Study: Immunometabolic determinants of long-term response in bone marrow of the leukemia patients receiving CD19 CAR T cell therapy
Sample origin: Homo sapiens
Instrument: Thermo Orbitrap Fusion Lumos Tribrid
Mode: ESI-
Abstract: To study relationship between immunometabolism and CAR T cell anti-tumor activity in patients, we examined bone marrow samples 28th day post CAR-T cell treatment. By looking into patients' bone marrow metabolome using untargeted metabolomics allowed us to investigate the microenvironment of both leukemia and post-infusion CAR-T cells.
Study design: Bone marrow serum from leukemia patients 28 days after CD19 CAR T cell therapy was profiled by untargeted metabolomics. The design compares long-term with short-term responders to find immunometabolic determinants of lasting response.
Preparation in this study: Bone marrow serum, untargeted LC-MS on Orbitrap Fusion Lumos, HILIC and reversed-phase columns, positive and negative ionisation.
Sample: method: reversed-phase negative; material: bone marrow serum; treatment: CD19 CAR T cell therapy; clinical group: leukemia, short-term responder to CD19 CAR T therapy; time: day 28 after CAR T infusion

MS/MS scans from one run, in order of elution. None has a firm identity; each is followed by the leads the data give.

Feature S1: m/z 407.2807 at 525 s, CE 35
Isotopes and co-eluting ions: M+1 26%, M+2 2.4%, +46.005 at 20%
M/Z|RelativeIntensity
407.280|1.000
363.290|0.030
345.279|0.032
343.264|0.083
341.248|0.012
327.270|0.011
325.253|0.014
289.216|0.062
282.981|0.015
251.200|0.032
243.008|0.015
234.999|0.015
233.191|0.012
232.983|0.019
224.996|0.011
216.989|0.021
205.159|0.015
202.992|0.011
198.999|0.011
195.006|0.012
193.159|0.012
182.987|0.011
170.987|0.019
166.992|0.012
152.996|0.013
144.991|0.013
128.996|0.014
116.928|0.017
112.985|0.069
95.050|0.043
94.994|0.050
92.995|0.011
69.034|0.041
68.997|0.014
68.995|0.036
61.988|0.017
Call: Ion formula C24H39O5-; adduct and structure open.

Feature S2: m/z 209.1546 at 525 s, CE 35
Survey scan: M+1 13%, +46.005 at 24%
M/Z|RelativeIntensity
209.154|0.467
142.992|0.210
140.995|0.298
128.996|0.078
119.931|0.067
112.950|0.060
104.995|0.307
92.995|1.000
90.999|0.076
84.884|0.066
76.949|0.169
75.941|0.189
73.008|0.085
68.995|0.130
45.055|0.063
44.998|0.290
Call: Ion formula C13H21O2-; adduct and structure open. May be an in-source fragment. Some main peaks are unassigned, so the spectrum may be mixed.

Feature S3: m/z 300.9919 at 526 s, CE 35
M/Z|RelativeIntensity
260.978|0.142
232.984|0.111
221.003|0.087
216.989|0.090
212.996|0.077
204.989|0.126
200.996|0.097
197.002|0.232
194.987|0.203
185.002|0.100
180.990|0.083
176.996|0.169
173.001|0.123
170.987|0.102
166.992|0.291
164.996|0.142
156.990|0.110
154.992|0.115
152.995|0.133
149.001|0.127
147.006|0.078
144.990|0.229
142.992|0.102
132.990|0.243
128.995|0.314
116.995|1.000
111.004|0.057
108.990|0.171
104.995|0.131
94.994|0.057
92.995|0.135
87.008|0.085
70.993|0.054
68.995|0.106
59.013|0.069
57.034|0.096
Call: Not annotated. The spectrum may be mixed.

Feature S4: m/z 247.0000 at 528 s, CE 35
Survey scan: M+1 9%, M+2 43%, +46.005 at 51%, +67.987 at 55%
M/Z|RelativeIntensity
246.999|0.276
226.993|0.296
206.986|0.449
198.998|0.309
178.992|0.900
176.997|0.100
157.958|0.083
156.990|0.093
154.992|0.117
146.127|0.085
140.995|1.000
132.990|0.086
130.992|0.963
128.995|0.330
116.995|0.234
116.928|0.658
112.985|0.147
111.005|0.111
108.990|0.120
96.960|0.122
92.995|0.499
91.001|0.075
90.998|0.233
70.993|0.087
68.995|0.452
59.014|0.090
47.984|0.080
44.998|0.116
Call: Likely formula C8H3F7O ([M-H]-, ion C8H2F7O-). Confidence 0.87.
Ranked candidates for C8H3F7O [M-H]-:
4-fluoro-3,5-bis(trifluoromethyl)phenol, Oc1cc(C(F)(F)F)c(F)c(C(F)(F)F)c1: 0.10
2-fluoro-3,5-bis(trifluoromethyl)phenol, Oc1cc(C(F)(F)F)cc(C(F)(F)F)c1F: 0.08
3-fluoro-4,5-bis(trifluoromethyl)phenol, Oc1cc(F)c(C(F)(F)F)c(C(F)(F)F)c1: 0.07
2-fluoro-3,4-bis(trifluoromethyl)phenol, Oc1ccc(C(F)(F)F)c(C(F)(F)F)c1F: 0.04
3-fluoro-2,5-bis(trifluoromethyl)phenol, Oc1cc(C(F)(F)F)cc(F)c1C(F)(F)F: 0.04
something else: 0.67
Fragment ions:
246.999 = C8H2F7O- (precursor)
226.993 = C8HF6O- (loss of HF)
176.997 = C7HF4O- (loss of CHF3)
132.990 = C5F3O-
116.995 = C5F3-
108.990 = C3F3O-
92.995 = C3F3-
70.993 = C3FO-
68.995 = CF3-

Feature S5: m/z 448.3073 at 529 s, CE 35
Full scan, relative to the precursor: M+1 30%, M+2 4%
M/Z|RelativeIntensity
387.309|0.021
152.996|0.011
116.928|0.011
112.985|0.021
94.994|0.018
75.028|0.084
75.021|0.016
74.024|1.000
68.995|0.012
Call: Likely Glycoursodeoxycholic acid, CC(CCC(=O)NCC(=O)O)C1CCC2C3C(O)CC4CC(O)CCC4(C)C3CCC12C or a close isomer (C26H43NO5, [M-H]-). Likely class: Steroids and steroid derivatives. Confidence 0.79.
Ranked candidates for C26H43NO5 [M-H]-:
glycodeoxycholic acid, CC(CCC(=O)NCC(=O)O)C1CCC2C3CCC4CC(O)CCC4(C)C3CC(O)C12C: 0.30
Glycoursodeoxycholic acid, CC(CCC(=O)NCC(=O)O)C1CCC2C3C(O)CC4CC(O)CCC4(C)C3CCC12C: 0.09
Glycohyodeoxycholic acid, CC(CCC(=O)NCC(=O)O)C1CCC2C3CC(O)C4CC(O)CCC4(C)C3CCC12C: 0.06
something else: 0.55
Fragment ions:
74.024 = C2H4NO2-

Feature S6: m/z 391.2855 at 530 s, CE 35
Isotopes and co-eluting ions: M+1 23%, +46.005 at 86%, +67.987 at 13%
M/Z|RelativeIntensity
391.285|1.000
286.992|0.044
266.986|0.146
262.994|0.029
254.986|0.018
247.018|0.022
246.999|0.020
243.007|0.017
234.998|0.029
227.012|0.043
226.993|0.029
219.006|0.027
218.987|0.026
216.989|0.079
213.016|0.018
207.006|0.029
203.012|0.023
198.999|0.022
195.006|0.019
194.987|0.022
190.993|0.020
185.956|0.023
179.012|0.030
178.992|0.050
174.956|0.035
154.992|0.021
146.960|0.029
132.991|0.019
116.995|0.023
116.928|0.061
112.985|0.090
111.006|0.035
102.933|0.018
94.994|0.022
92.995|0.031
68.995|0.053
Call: Tentative composition C24H39O4-. This ion alone may not settle the call.

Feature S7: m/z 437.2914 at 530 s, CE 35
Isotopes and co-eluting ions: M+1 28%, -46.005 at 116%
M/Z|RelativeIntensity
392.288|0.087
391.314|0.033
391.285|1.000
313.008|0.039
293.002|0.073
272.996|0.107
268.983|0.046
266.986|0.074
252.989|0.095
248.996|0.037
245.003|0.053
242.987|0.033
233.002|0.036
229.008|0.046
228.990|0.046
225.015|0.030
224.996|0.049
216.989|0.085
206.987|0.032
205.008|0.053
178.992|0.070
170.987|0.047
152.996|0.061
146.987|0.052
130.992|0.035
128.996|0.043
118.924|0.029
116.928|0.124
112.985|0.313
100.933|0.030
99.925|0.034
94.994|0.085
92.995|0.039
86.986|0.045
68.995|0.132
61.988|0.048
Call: Ion formula C25H41O6-; adduct and structure open.

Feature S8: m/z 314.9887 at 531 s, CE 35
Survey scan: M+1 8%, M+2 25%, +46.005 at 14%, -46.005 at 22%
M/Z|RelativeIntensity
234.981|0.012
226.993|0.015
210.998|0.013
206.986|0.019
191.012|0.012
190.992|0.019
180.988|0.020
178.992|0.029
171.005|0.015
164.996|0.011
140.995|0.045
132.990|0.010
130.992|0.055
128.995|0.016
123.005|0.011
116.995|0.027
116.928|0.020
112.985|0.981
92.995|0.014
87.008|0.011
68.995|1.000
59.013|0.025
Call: Tentative composition C9H3F7NaO3-. This ion alone may not settle the call. Confidence 0.51.
Fragment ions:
130.992 = C3H2F2NaO2-
112.985 = C2F3O2-

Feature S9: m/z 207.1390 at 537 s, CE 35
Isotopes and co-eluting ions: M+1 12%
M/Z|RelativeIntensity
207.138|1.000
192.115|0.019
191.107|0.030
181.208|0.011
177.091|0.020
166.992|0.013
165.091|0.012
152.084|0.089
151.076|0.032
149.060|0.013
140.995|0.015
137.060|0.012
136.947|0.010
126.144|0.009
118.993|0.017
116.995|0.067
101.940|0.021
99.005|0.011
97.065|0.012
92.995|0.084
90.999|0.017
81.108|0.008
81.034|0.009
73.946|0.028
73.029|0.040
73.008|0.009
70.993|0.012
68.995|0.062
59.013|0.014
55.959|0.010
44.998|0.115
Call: Likely formula C13H20O2 ([M-H]-, ion C13H19O2-). Confidence 0.86.
Fragment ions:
207.138 = C13H19O2- (precursor)
192.115 = C12H16O2-•
191.107 = C12H15O2- (loss of CH4)
177.091 = C11H13O2- (loss of C2H6)
165.091 = C10H13O2- (loss of C3H6)
152.084 = C9H12O2-•
151.076 = C9H11O2- (loss of C4H8)
149.060 = C9H9O2- (loss of C4H10)
137.060 = C8H9O2- (loss of C5H10)
97.065 = C6H9O-
81.034 = C5H5O-
73.029 = C3H5O2-
59.013 = C2H3O2-
44.998 = CHO2-

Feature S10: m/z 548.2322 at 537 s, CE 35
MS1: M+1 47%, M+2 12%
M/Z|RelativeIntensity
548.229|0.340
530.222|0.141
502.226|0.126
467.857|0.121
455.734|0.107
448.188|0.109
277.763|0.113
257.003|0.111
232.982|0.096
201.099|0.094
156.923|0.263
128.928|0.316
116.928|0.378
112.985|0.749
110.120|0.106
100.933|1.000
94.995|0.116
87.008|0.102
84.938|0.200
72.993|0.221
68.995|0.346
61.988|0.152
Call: No confident match or formula.

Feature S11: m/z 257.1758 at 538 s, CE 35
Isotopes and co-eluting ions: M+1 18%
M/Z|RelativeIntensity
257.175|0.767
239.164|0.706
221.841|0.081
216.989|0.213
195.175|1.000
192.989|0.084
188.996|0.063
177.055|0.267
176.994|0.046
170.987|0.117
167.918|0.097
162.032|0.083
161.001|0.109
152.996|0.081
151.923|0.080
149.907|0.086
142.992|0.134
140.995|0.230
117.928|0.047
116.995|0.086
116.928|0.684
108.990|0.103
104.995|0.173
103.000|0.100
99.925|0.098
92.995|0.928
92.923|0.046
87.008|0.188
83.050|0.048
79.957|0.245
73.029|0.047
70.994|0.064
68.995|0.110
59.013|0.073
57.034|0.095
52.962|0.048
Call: Likely formula C14H26O4 ([M-H]-, ion C14H25O4-). Some main peaks are unassigned, so the spectrum may be mixed.

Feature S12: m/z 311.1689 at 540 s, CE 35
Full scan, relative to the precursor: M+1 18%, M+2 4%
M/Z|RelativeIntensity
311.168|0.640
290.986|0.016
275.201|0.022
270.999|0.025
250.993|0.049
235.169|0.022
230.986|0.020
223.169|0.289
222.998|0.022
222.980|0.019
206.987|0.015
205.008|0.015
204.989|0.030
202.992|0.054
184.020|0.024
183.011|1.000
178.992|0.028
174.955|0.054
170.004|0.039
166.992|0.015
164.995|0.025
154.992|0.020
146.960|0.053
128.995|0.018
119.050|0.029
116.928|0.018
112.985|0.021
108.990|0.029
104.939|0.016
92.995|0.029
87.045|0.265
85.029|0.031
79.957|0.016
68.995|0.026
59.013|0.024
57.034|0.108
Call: Likely formula C17H28O3S ([M-H]-, ion C17H27O3S-). Likely class: Benzene and substituted derivatives. Confidence 0.83.
Ranked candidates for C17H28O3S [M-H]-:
4-undecylbenzenesulfonic acid, CCCCCCCCCCCc1ccc(S(=O)(=O)O)cc1: 0.10
something else: 0.90
Fragment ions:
311.168 = C17H27O3S- (precursor)
223.169 = C14H23O2- (loss of C3H4OS)
183.011 = C8H7O3S-
87.045 = C4H7O2-
57.034 = C3H5O-

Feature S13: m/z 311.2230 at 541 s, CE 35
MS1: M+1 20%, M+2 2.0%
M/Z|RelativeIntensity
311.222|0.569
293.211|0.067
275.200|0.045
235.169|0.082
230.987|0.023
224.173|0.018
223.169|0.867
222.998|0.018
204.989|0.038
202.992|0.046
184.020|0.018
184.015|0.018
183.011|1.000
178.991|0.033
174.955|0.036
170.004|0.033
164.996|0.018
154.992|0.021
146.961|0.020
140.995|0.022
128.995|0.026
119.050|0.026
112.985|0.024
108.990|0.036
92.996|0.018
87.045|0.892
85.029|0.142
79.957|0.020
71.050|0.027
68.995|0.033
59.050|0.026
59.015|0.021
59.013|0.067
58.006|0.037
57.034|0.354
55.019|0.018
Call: Ion formula C18H31O4-; adduct and structure open. Confidence 1.00.
Fragment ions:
311.222 = C18H31O4- (precursor)
293.211 = C18H29O3- (loss of H2O)
275.200 = C18H27O2- (loss of 2 H2O)
235.169 = C15H23O2- (loss of C3H8O2)
223.169 = C14H23O2- (loss of C4H8O2)
87.045 = C4H7O2-
85.029 = C4H5O2-
59.013 = C2H3O2-
57.034 = C3H5O-

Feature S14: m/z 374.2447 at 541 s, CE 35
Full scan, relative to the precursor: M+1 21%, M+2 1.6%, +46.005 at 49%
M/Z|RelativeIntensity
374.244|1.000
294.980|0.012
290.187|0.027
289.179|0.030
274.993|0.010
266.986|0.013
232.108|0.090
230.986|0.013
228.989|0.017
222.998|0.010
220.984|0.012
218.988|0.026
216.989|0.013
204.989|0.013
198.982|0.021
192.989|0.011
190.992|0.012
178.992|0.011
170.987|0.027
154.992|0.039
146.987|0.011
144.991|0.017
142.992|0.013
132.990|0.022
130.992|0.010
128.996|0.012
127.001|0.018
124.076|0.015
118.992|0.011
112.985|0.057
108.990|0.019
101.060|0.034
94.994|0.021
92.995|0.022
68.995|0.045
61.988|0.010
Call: Tentative composition C21H32N3O3-.

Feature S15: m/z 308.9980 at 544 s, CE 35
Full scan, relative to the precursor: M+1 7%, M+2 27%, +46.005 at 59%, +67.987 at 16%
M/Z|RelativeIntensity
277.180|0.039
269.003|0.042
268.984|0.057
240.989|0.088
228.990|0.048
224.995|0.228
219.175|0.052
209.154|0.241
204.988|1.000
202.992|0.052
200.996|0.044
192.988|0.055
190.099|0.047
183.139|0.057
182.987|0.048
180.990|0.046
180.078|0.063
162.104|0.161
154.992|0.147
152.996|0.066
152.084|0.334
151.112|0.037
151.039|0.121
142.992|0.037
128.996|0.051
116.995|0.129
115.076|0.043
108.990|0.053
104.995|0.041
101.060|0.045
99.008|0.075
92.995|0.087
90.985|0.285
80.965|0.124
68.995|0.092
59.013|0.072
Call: No confident match or formula.

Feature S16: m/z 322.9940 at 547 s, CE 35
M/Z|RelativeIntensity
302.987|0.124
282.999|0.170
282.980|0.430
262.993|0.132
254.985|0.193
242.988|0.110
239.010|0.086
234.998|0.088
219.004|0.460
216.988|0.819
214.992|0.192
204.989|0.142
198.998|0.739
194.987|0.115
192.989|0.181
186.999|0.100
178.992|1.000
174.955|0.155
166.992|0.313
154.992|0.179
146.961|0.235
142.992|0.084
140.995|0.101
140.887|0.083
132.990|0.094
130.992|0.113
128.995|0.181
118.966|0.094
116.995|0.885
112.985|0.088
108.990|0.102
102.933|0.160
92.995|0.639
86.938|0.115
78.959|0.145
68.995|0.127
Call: Unassigned. The spectrum may be mixed.
